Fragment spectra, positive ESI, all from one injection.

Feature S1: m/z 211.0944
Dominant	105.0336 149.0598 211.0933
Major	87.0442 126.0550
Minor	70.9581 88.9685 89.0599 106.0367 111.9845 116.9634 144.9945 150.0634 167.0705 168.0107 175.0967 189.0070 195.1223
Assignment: Ion formula C9H16NaO4+; adduct and structure open. Another ion of the same compound would help confirm this. It comes off at 0.5 min.

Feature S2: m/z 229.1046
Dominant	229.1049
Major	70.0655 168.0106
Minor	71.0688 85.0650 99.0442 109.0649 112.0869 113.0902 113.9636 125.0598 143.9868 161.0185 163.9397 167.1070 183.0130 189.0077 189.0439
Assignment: Low-mass fragments fit 70.0655 C4H8N+. Often a marker: 70.0655 (proline immonium); isomers are possible. It comes off at 0.5 min.

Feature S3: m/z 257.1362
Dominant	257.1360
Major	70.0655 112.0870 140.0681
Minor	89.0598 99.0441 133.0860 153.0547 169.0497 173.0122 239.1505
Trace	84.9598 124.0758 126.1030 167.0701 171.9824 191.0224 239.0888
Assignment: Low-mass fragments fit 89.0598 C4H9O2+, 70.0655 C4H8N+. Often a marker: 89.0598 (polyethylene glycol unit), 70.0655 (proline immonium); isomers are possible. It comes off at 0.5 min.

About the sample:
Organism: Homo sapiens
Acquired on: Q Exactive
Study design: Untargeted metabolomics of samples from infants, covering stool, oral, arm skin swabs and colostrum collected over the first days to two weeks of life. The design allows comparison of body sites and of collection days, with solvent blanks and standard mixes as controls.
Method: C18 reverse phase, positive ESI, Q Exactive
Material: feces
Extract: ethanol-water (9:1)
Time: day 6
Tags: SEED, untargeted metabolomics, fecal
